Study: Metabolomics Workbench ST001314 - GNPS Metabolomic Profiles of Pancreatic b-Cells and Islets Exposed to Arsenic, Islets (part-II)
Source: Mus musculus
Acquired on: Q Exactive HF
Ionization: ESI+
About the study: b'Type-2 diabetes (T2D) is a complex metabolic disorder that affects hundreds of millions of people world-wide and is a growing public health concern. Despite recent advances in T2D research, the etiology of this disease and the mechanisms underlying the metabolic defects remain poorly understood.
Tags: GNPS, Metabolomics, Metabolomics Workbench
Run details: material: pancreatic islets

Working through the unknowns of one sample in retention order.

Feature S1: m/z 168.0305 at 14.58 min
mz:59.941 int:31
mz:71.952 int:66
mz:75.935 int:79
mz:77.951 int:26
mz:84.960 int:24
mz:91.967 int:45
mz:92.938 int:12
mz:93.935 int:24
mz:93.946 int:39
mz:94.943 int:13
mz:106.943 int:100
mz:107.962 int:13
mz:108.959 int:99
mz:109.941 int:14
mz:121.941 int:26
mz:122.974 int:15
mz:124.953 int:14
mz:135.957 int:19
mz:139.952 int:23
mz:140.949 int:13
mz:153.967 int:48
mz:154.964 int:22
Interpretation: Reads as inorganic or metal-containing ion. Confidence 0.80.

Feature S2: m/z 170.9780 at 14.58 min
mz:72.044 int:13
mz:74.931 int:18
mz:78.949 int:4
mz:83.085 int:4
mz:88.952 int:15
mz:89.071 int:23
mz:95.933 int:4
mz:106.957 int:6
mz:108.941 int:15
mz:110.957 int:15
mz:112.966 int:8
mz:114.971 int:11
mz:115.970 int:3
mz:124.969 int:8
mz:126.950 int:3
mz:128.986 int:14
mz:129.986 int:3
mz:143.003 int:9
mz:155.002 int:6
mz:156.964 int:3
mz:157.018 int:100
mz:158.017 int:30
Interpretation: Losses from the precursor: C2H4O2 to 110.957.

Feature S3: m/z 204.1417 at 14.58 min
mz:55.054 int:61 C4H7+ (C6H15NOS lost)
mz:57.070 int:22 C4H9+ (C6H13NOS lost)
mz:59.990 int:7 CH2NS+ (C9H20O lost)
mz:72.081 int:16 C4H10N+ (C6H12OS lost)
mz:84.959 int:13
mz:86.096 int:15 C5H12N+ (C5H10OS lost)
mz:88.021 int:10 C3H6NS+ (C7H16O lost)
mz:89.042 int:51 C4H9S+ (C6H13NO lost)
mz:96.963 int:47
mz:116.053 int:31 C5H10NS+ (C5H12O lost)
mz:118.068 int:10 C5H12NS+ (C5H10O lost)
mz:128.143 int:41 C8H18N+ (C2H4OS lost)
mz:130.069 int:18 C6H12NS+ (C4H10O lost)
mz:140.952 int:29
mz:148.024 int:10
mz:148.079 int:41 C6H14NOS+ (C4H8 lost)
mz:149.023 int:8
mz:158.963 int:54
mz:172.114 int:11
mz:172.978 int:12
mz:190.994 int:12
mz:204.141 int:100 C10H22NOS+ (precursor)
Interpretation: Ion formula probably C10H22NOS+. Confidence 0.67.
Structure candidates for C10H21NOS [M+H]+, most likely first: O-methyl N,N-dibutylcarbamothioate, CCCCN(CCCC)C(=S)OC 0.38 | Pebulate, CCCCN(CC)C(=O)SCCC 0.06 | something else 0.56

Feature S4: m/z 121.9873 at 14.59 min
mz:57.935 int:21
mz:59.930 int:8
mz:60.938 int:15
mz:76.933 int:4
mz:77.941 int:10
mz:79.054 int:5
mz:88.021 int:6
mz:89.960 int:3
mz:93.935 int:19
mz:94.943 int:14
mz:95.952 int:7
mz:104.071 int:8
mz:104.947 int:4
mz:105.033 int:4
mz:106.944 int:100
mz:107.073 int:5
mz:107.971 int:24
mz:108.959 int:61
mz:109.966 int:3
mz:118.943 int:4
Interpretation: Reads as inorganic or metal-containing ion. Confidence 0.80.

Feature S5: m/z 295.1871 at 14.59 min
mz:60.081 int:100 C3H10N+
mz:84.960 int:18
mz:90.977 int:6
mz:174.899 int:16
mz:192.909 int:12
mz:201.864 int:4
mz:208.883 int:8
mz:210.920 int:4
mz:213.885 int:5
mz:220.905 int:6
mz:226.894 int:4
mz:230.889 int:4
mz:236.878 int:8
mz:248.900 int:27
mz:250.892 int:8
mz:254.890 int:6
mz:262.916 int:4
mz:266.912 int:16
mz:268.909 int:9
mz:277.216 int:5
mz:280.922 int:7
mz:281.915 int:6
Interpretation: Ion formula probably C12H27N2O6+. The call may need more than this one scan. Confidence 0.76.
Structure candidates for C12H23NO6 [M+NH4]+, most likely first: CCC(C)OC1OC(CO)C(O)C(O)C1NC(C)=O 0.07 | CCCCOC1OC(CO)C(O)C(O)C1NC(C)=O 0.07 | tert-Butyl 2-acetamido-2-deoxy-b-glucopyranoside, CC(=O)NC1C(OC(C)(C)C)OC(CO)C(O)C1O 0.06 | something else 0.80

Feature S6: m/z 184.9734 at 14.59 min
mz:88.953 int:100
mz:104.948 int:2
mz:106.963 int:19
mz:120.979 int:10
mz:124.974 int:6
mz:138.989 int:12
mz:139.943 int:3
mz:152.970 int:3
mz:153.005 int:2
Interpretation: Reads as inorganic or metal-containing ion. Confidence 0.80.

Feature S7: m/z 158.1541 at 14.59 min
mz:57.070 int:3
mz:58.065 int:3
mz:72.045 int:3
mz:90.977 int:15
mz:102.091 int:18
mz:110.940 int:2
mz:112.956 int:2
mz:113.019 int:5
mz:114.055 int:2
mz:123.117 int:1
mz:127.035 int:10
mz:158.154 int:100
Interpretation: Ion formula probably C9H20NO+.

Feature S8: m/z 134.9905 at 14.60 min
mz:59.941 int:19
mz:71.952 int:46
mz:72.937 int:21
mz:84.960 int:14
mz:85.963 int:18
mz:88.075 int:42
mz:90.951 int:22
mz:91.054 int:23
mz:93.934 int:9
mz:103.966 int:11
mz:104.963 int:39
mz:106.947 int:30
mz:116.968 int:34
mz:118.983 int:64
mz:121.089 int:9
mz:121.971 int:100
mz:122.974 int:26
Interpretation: Reads as inorganic or metal-containing ion. Confidence 0.80.

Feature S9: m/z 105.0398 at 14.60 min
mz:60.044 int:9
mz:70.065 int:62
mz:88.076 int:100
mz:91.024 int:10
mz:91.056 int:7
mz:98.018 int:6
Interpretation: Unknown.

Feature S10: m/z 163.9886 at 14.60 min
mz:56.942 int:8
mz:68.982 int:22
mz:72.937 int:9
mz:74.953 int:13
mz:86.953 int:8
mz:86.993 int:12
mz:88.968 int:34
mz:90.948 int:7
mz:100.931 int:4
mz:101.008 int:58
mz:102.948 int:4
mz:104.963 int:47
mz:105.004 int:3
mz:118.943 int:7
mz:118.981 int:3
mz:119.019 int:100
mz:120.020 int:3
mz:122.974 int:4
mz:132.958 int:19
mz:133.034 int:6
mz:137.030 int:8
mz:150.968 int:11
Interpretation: Reads as inorganic or metal-containing ion. Confidence 0.80.

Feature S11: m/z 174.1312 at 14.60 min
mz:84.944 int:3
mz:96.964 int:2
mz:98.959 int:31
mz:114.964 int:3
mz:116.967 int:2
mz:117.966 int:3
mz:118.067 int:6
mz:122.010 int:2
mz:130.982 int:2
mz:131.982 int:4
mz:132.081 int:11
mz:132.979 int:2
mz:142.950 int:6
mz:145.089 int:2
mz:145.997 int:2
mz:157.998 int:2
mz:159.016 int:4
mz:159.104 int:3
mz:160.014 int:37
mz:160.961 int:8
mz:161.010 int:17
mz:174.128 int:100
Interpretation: Losses from the precursor: C4H8 to 118.067.

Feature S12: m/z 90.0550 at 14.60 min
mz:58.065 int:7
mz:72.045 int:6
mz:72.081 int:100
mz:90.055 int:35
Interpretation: The ion is C3H8NO2+.

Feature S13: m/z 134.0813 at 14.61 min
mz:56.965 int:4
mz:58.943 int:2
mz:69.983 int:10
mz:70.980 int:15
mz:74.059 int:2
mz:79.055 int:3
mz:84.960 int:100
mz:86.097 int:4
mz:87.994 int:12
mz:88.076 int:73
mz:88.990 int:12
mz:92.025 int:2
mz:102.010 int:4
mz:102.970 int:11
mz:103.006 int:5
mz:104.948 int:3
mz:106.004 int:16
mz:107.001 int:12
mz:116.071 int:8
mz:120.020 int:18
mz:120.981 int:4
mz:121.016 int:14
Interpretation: C5H12NO3+; most likely C5H11NO3 as [M+H]+. No structure assigned. Much of the strong signal is not assigned to this ion.

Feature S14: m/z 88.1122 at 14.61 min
mz:56.058 int:1
mz:57.034 int:3
mz:58.065 int:3 C3H8N+ (C2H6 lost)
mz:60.081 int:11 C3H10N+ (C2H4 lost)
mz:70.066 int:4
mz:70.073 int:1
mz:71.013 int:1
mz:71.049 int:1
mz:72.045 int:1
mz:72.998 int:1
mz:88.112 int:100 C5H14N+ (precursor)
Interpretation: C5H14N+; most likely C5H13N as [M+H]+. No structure assigned. Confidence 0.89.
Structure candidates for C5H13N [M+H]+, most likely first: N-ethylpropan-1-amine, CCCNCC 0.19 | N,N-Diethylmethylamine, CCN(C)CC 0.10 | N-ethylpropan-2-amine, CCNC(C)C 0.04 | Isoamylamine, CC(C)CCN 0.04 | Pentylamine, CCCCCN 0.04 | something else 0.59

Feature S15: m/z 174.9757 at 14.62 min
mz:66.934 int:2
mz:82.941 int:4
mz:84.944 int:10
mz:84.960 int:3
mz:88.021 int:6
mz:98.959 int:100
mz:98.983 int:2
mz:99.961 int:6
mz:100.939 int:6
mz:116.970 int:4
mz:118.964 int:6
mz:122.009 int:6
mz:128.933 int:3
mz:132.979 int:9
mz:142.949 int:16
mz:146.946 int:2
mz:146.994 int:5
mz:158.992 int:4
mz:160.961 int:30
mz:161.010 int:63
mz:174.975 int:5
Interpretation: Reads as inorganic or metal-containing ion. Confidence 0.80.

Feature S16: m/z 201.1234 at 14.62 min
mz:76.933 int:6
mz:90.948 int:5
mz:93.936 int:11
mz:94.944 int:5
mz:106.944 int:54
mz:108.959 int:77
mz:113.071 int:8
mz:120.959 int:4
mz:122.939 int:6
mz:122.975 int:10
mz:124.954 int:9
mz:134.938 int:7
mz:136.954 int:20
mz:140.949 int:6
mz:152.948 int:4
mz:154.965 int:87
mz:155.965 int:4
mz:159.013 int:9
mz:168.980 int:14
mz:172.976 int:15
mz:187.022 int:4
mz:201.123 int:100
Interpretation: Reads as inorganic or metal-containing ion. Confidence 0.80.

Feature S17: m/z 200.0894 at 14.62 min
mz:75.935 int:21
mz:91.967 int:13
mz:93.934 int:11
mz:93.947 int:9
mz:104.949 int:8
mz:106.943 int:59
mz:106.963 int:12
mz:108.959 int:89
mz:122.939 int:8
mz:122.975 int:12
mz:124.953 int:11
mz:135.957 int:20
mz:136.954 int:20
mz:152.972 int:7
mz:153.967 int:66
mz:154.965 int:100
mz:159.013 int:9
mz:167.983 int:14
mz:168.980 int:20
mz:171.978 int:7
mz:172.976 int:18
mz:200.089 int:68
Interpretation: Reads as inorganic or metal-containing ion. Confidence 0.80.

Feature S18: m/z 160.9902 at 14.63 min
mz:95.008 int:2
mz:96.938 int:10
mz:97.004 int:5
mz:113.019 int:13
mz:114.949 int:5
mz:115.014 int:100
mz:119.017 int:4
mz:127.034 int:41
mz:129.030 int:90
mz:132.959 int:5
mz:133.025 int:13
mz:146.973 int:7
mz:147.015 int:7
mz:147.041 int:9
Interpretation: Probably not a sample metabolite as such: magnesium adduct ion, MgC7H5OS+. Confidence 0.63.

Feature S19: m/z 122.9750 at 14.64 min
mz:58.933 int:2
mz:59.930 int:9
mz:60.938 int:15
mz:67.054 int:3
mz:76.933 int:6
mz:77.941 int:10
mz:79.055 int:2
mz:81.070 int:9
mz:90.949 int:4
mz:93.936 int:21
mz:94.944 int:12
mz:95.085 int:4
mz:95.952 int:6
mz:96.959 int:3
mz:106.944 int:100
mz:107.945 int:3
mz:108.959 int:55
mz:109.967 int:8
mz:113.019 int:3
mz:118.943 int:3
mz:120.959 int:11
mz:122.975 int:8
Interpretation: Reads as inorganic or metal-containing ion. Confidence 0.80.

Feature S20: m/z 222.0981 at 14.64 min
mz:55.055 int:4 C4H7+ (C5H13NOS2 lost)
mz:57.070 int:25 C4H9+ (C5H11NOS2 lost)
mz:59.990 int:10 CH2NS+ (C8H18OS lost)
mz:72.081 int:2
mz:84.960 int:3
mz:89.042 int:4
mz:116.053 int:72 C5H10NS+ (C4H10OS lost)
mz:128.144 int:4
mz:163.030 int:3
mz:172.115 int:100 C9H18NS+ (H2OS lost)
mz:173.119 int:3
mz:190.035 int:2
mz:191.025 int:3
mz:193.986 int:2
mz:204.087 int:11 C9H18NS2+ (H2O lost)
mz:222.097 int:27 C9H20NOS2+ (precursor)
Interpretation: Tentatively hydroxy N,N-dibutylcarbamodithioate, CCCCN(CCCC)C(=S)SO (C9H19NOS2, [M+H]+). Confidence 0.60.
Structure candidates for C9H19NOS2 [M+H]+, most likely first: hydroxy N,N-dibutylcarbamodithioate, CCCCN(CCCC)C(=S)SO 0.60 | something else 0.40

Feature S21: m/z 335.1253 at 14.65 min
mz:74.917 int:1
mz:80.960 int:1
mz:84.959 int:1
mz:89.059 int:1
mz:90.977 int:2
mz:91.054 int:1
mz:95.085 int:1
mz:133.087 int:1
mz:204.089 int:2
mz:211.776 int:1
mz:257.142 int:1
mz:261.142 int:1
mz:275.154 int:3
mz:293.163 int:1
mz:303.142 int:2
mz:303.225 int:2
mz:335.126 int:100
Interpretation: No confident match or formula.

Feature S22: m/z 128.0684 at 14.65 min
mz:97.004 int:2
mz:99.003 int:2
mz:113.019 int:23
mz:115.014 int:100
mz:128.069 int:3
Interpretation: The ion is C4H11NNaO2+. This ion alone may not settle the call. Much of the strong signal is not assigned to this ion.
